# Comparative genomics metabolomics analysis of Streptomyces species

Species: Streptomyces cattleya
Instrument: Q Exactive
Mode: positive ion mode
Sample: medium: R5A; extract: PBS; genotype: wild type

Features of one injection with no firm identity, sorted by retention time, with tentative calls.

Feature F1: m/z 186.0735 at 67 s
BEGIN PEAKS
[72.0815,0.201] C4H10N+ (C2H3NaO4 lost)
[84.0812,0.014] C5H10N+ (CH3NaO4 lost)
[96.0422,0.027] C3H7NNaO+ (C3H6O3 lost)
[105.0457,0.010]
[113.0213,0.145] C3H6NaO3+ (C3H7NO lost)
[115.0869,0.318]
[168.0633,0.150] C6H11NNaO3+ (H2O lost)
[169.0980,0.014]
[186.0738,1.000] precursor
END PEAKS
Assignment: Ion formula probably C6H13NNaO4+. (p = 0.66)

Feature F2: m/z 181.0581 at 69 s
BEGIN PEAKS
[74.0970,0.008]
[97.0765,0.178] C5H9N2+ (CHNaO3 lost)
[119.0582,0.159] C5H8N2Na+ (CH2O3 lost)
[122.0214,0.007]
[137.0688,0.015] C5H10N2NaO+ (CO2 lost)
[140.0682,0.034]
[163.0474,0.010] C6H8N2NaO2+ (H2O lost)
[181.0584,1.000] precursor
END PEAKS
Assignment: Ion formula probably C6H10N2NaO3+. (p = 0.66).
Chance of each structure for C6H10N2O3 [M+Na]+: 5-hydroxyectoine, CC1=NC(C(=O)O)C(O)CN1: 25% | 3-hydroxy-5-imino-1-methylpyrrolidine-2-carboxylic acid, CN1C(=N)CC(O)C1C(=O)O: 5% | CC1=NCCC(OC(=O)O)N1: 4% | other: 66%

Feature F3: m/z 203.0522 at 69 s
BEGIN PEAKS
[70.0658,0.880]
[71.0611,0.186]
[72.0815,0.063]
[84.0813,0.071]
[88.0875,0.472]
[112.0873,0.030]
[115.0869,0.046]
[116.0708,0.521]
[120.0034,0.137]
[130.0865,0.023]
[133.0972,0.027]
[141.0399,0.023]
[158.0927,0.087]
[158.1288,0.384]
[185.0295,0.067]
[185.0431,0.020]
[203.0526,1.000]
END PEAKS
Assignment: No confident match or formula.

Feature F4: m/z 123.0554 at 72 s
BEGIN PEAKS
[78.0344,0.052] C5H4N+ (CH3NO lost)
[80.0501,0.166] C5H6N+ (HNCO lost)
[96.0448,0.071] C5H6NO+ (HCN lost)
[100.0248,0.022]
[106.0291,0.227] C6H4NO+ (NH3 lost)
[118.0350,0.007]
[123.0555,1.000] precursor
END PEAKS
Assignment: Composition C6H7N2O+; not identified further. A better scan would help confirm this. (p = 0.98)

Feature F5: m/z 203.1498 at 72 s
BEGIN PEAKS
[70.0658,0.846] C4H8N+ (C4H11N3O2 lost)
[71.0498,0.029]
[71.0610,0.149] C3H7N2+ (C5H12N2O2 lost)
[72.0814,0.049] C4H10N+ (C4H9N3O2 lost)
[84.0814,0.070] C5H10N+ (C3H9N3O2 lost)
[88.0875,0.481] C3H10N3+ (C5H9NO2 lost)
[98.0605,0.050] C5H8NO+ (C3H11N3O lost)
[100.0760,0.028]
[112.0872,0.051] C5H10N3+ (C3H9NO2 lost)
[115.0868,0.076] C5H11N2O+ (C3H8N2O lost)
[116.0709,0.573] C5H10NO2+ (C3H9N3 lost)
[144.0655,0.107]
[158.0925,0.140] C6H12N3O2+ (C2H7N lost)
[158.1288,0.355] C7H16N3O+ (CH3NO lost)
[172.1083,0.025]
[175.1189,0.083] C6H15N4O2+ (C2H4 lost)
[185.0422,0.031]
[203.1503,1.000] precursor
END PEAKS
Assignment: Tentatively Symmetric dimethylarginine, CN=C(NC)NCCCC(N)C(=O)O (C8H18N4O2, [M+H]+). Class: Carboxylic acids and derivatives. (p = 0.52).
Chance of each structure for C8H18N4O2 [M+H]+: Symmetric dimethylarginine, CN=C(NC)NCCCC(N)C(=O)O: 52% | N,N-dimethylarginine, [H]N=C(NCCCC(N)C(=O)O)N(C)C: 12% | other: 36%

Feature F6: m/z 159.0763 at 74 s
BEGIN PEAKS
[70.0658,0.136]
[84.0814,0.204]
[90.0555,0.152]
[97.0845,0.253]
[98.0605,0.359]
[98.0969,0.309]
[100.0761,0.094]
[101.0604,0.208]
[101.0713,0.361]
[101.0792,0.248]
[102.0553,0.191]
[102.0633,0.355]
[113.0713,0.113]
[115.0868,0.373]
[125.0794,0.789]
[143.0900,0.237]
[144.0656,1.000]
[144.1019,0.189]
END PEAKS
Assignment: Composition C6H11N2O3+; not identified further.

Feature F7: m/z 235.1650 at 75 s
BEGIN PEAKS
[70.0658,0.086] C4H8N+ (C6H15NO4 lost)
[71.0692,0.024]
[72.0815,0.426] C4H10N+ (C6H13NO4 lost)
[84.0451,0.030]
[84.0814,0.048] C5H10N+ (C5H13NO4 lost)
[97.0290,0.024]
[98.0606,0.021]
[107.0607,0.111] C6H7N2+ (C4H16O4 lost)
[110.0716,0.143]
[111.0750,0.100]
[114.0916,0.032]
[118.0865,1.000] C5H12NO2+ (C5H11NO2 lost)
[119.0899,0.907]
[126.0551,0.037]
[163.1066,0.035]
[165.1023,0.589] C9H13N2O+ (CH10O3 lost)
[172.0607,0.026]
END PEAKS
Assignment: Ion formula probably C10H23N2O4+. (p = 0.86)

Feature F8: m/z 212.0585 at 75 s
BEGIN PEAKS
[70.0658,0.025]
[83.0735,0.027]
[103.0394,0.023]
[108.0117,0.092] C2H6NO2S+ (C4H8O3 lost)
[109.0764,0.021]
[110.0604,0.054] C6H8NO+ (H6O4S lost)
[120.0116,0.229] C3H6NO2S+ (C3H8O3 lost)
[124.0871,0.066]
[126.0221,0.033]
[138.0220,1.000] C3H8NO3S+ (C3H6O2 lost)
[164.0376,0.311] C5H10NO3S+ (CH4O2 lost)
[166.0976,0.029]
[170.0925,0.021]
[195.0766,0.027]
[212.0568,0.099] precursor
END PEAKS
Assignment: Ion C6H14NO5S+, likely [M+H]+ of C6H13NO5S; structure open. (p = 0.83).
Chance of each structure for C6H15NO6S [M+H-H2O]+: TES, O=S(=O)(O)CCNC(CO)(CO)CO: 19% | other: 81%

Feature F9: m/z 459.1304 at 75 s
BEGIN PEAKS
[108.0117,0.036]
[120.0116,0.047] C3H6NO2S+
[126.0221,0.160] C2H8NO3S+
[127.0326,0.178] C5H7N2S+
[138.0219,0.611] C3H8NO3S+
[164.0375,0.094] C5H10NO3S+
[186.1060,0.127]
[212.0587,0.074] C6H14NO5S+
[230.0692,1.000] C6H16NO6S+
[230.0951,0.245]
END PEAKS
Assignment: Ion formula probably C12H31N2O12S2+. Class: Organic sulfonic acids and derivatives. (p = 0.83)

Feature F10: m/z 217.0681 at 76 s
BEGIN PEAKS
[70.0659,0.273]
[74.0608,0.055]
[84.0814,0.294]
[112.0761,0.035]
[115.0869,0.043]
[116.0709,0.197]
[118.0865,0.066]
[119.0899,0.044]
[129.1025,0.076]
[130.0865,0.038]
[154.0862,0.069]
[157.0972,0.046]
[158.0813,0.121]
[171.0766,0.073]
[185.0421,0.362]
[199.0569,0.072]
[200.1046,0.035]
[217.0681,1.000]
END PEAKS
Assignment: Mass differences fit H2O to 199.0569, CH4O to 185.0421. Small ions: 171.0766 C7H11N2O3+, 112.0761 C6H10NO+.

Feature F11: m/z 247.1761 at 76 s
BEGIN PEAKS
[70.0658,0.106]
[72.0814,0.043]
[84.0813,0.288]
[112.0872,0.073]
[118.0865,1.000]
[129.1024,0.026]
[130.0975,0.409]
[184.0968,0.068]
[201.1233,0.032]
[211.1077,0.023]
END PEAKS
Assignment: Formula candidates: C10H23N4O3+, score 0.56. The first would be C10H22N4O3 as [M+H]+. Under C10H23N4O3+: fragment formulas: 130.0975 C5H12N3O+, 118.0865 C5H12NO2+, 112.0872 C5H10N3+, 84.0813 C5H10N+, 72.0814 C4H10N+, 70.0658 C4H8N+.

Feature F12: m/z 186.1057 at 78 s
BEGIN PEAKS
[70.0658,0.046] C4H8N+ (C4H8N2S lost)
[84.0450,0.077]
[85.0290,0.080]
[97.0289,0.078]
[98.0606,0.098]
[100.0221,0.043] C4H6NS+ (C4H10N2 lost)
[100.0761,0.037]
[114.0553,0.133]
[122.0967,0.073] C8H12N+ (H4N2S lost)
[126.0552,0.156]
[127.0326,1.000] C5H7N2S+ (C3H9N lost)
[128.0708,0.142]
[138.0551,0.103]
[140.0707,0.038]
[140.1071,0.102]
[144.0656,0.078]
[168.1017,0.095]
[186.1060,0.969] precursor
END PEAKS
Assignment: Ion formula probably C8H16N3S+. (p = 0.53)

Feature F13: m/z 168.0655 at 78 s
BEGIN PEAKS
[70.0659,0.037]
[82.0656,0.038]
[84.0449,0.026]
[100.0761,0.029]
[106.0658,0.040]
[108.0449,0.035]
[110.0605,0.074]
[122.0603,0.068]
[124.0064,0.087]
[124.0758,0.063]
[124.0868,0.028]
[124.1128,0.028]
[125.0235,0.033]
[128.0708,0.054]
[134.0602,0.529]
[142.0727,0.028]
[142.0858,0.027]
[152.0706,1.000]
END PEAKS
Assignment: Composition C8H10NO3+; not identified further.

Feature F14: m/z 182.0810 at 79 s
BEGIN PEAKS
[70.0658,0.242] C4H8N+ (C5H4O3 lost)
[80.0500,0.193] C5H6N+ (C4H6O3 lost)
[85.0766,0.124]
[104.1074,0.218]
[108.0448,0.170] C6H6NO+ (C3H6O2 lost)
[120.0811,1.000] C8H10N+ (CH2O3 lost)
[122.0603,0.243] C7H8NO+ (C2H4O2 lost)
[122.0968,0.120]
[124.0395,0.192] C6H6NO2+ (C3H6O lost)
[126.0552,0.838] C6H8NO2+ (C3H4O lost)
[138.0226,0.139]
[138.0549,0.195] C7H8NO2+ (C2H4O lost)
[138.0917,0.772] C8H12NO+ (CO2 lost)
[138.1024,0.150]
[166.0496,0.230] C8H8NO3+ (CH4 lost)
[166.0859,0.190]
[166.0978,0.188]
[169.0669,0.254]
END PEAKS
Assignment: Ion C9H12NO3+, likely [M+H]+ of C9H11NO3; structure open. (p = 0.81)

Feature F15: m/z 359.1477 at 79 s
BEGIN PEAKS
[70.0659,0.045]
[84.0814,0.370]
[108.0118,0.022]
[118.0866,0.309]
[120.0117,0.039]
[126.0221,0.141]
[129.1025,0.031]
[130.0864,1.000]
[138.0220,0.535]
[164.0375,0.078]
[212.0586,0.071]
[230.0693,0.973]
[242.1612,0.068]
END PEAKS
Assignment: Small ions: 130.0864 C6H12NO2+, 118.0866 C5H12NO2+, 84.0814 C5H10N+. Commonly read as 84.0814 (lysine or pipecolate immonium), though other structures fit.

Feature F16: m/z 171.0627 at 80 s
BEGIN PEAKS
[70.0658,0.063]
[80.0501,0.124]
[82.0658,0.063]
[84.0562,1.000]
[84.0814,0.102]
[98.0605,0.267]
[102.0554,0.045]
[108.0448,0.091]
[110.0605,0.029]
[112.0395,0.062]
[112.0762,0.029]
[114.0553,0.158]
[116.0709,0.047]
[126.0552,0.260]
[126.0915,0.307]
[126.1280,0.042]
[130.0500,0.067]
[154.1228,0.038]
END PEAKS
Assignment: Small ions: 130.0500 C5H8NO3+, 126.0552 C6H8NO2+, 114.0553 C5H8NO2+, 112.0395 C5H6NO2+, 98.0605 C5H8NO+.

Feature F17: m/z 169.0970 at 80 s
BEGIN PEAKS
[70.0659,0.297] C4H8N+ (C4H5NO2 lost)
[71.0611,0.083] C3H7N2+ (C5H6O2 lost)
[72.0451,0.039] C3H6NO+ (C5H7NO lost)
[82.0657,0.054] C5H8N+ (C3H5NO2 lost)
[84.0450,0.177] C4H6NO+ (C4H7NO lost)
[98.0606,0.086] C5H8NO+ (C3H5NO lost)
[99.0558,0.706] C4H7N2O+ (C4H6O lost)
[100.0762,0.310] C5H10NO+ (C3H3NO lost)
[111.0444,0.075] C6H7O2+ (C2H6N2 lost)
[113.0713,0.055] C5H9N2O+ (C3H4O lost)
[123.0555,0.039] C6H7N2O+ (C2H6O lost)
[123.0917,0.058] C7H11N2+ (CH2O2 lost)
[127.0505,0.161] C5H7N2O2+ (C3H6 lost)
[134.0604,0.085] C8H8NO+ (H2O + NH3 lost)
[141.0657,0.122] C6H9N2O2+ (C2H4 lost)
[151.0866,0.224] C8H11N2O+ (H2O lost)
[152.0707,0.272] C8H10NO2+ (NH3 lost)
[169.0971,1.000] precursor
END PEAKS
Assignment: Ion C8H13N2O2+, likely [M+H]+ of C8H12N2O2; structure open. (p = 0.84)

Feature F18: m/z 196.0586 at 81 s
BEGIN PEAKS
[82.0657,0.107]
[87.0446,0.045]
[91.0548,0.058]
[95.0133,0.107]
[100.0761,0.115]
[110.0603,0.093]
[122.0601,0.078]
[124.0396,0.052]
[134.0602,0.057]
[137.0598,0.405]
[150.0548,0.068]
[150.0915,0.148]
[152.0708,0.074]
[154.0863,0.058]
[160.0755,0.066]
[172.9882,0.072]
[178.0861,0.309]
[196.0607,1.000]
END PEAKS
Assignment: Small ions: 150.0548 C8H8NO2+, 124.0396 C6H6NO2+, 122.0601 C7H8NO+, 110.0603 C6H8NO+, 100.0761 C5H10NO+, 87.0446 C4H7O2+, 82.0657 C5H8N+.

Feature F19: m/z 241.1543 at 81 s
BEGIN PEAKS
[70.0659,0.326] C4H8N+ (C8H13NO3 lost)
[84.0450,0.242] C4H6NO+ (C8H15NO2 lost)
[84.0814,0.956] C5H10N+ (C7H11NO3 lost)
[98.9848,0.174]
[114.0553,0.200] C5H8NO2+ (C7H13NO lost)
[127.1232,0.321] C7H15N2+ (C5H6O3 lost)
[136.0997,0.250] C8H12N2+•
[149.1076,0.213] C9H13N2+ (C3H8O3 lost)
[165.1024,0.647] C9H13N2O+ (C3H8O2 lost)
[179.1179,0.199] C10H15N2O+ (C2H6O2 lost)
[193.0352,0.314]
[195.1131,0.722] C10H15N2O2+ (C2H6O lost)
[197.0929,0.185] C9H13N2O3+ (C3H8 lost)
[199.0714,0.700]
[207.1127,0.720] C11H15N2O2+ (CH6O lost)
[225.0871,0.188]
[225.1233,1.000] C11H17N2O3+ (CH4 lost)
[225.1963,0.181]
END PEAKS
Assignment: Ion formula probably C12H21N2O3+. (p = 0.51)

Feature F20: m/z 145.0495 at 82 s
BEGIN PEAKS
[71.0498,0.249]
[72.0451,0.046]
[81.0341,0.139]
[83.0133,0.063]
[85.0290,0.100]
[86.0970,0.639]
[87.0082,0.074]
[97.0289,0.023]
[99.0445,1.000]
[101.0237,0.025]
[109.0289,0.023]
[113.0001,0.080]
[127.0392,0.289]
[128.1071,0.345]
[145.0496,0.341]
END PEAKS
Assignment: Mass differences fit H2O to 127.0392, CH2O2 to 99.0445, CH2O2 + H2O to 81.0341, C2H2O3 to 71.0498. Small ions: 127.0392 C6H7O3+, 99.0445 C5H7O2+, 87.0082 C3H3O3+, 85.0290 C4H5O2+, 83.0133 C4H3O2+, 81.0341 C5H5O+, 71.0498 C4H7O+.

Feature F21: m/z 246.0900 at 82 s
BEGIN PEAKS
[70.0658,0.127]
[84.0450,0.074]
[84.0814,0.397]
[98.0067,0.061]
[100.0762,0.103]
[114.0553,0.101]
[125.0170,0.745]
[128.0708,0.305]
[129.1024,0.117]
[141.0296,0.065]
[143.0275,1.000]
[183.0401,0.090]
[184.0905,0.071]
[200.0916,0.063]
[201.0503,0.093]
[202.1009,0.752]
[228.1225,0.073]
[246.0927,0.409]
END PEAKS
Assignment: Formula candidates: C9H16N3O3S+, score 0.63. The first would be C9H15N3O3S as [M+H]+. Under C9H16N3O3S+: fragments: 202.1009 C8H16N3OS+, 184.0905 C8H14N3S+, 143.0275 C5H7N2OS+, 141.0296 C5H5N2O3+, 129.1024 C6H13N2O+, 128.0708 C6H10NO2+, 125.0170 C5H5N2S+, 114.0553 C5H8NO2+, 100.0762 C5H10NO+, 98.0067 C4H4NS+, 84.0814 C5H10N+, 84.0450 C4H6NO+, 70.0658 C4H8N+. Mass differences fit CO2 to 202.1009.

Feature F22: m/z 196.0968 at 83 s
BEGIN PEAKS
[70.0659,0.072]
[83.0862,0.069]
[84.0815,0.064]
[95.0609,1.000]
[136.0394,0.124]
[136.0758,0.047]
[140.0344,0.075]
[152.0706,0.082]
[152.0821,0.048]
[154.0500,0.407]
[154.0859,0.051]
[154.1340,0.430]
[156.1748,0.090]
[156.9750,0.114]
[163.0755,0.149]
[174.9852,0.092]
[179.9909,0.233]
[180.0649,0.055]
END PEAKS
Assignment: Ion C10H14NO3+, likely [M+H]+ of C10H13NO3; structure open. Much of the strong signal is not assigned to this ion.

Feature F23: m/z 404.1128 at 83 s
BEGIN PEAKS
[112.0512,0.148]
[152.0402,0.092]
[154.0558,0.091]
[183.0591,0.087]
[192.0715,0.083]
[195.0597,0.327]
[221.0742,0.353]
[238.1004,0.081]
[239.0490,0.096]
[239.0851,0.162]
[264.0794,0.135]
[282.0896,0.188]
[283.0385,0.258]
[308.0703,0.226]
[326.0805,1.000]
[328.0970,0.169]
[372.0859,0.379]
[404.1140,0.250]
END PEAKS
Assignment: Unassigned.

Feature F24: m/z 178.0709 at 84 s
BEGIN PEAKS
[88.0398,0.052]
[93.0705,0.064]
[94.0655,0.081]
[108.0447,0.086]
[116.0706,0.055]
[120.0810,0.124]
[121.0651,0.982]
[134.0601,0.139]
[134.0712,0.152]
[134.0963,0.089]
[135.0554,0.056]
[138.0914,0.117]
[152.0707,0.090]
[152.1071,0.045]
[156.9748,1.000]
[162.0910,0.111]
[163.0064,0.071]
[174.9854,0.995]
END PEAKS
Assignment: Composition C6H12NO5+; not identified further. A better scan would help confirm this. Much of the strong signal is not assigned to this ion.

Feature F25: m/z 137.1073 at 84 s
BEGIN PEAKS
[70.0659,0.110] C4H8N+ (C4H5N lost)
[83.0498,0.220]
[93.0453,1.000] C5H5N2+ (C3H8 lost)
[93.0704,0.220] C7H9+ (CH4N2 lost)
[94.0657,0.102] C6H8N+ (C2H5N lost)
[95.0496,0.176]
[96.0450,0.135]
[97.0479,0.124]
[97.0651,0.103]
[97.0768,0.115] C5H9N2+ (C3H4 lost)
[111.0444,0.452]
[111.0559,0.211]
[111.0808,0.110]
[111.0922,0.118] C6H11N2+ (C2H2 lost)
[121.0284,0.221]
[121.0654,0.105]
[121.0763,0.671] C7H9N2+ (CH4 lost)
[122.0603,0.150]
END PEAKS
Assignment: Ion formula probably C8H13N2+. (p = 0.90)
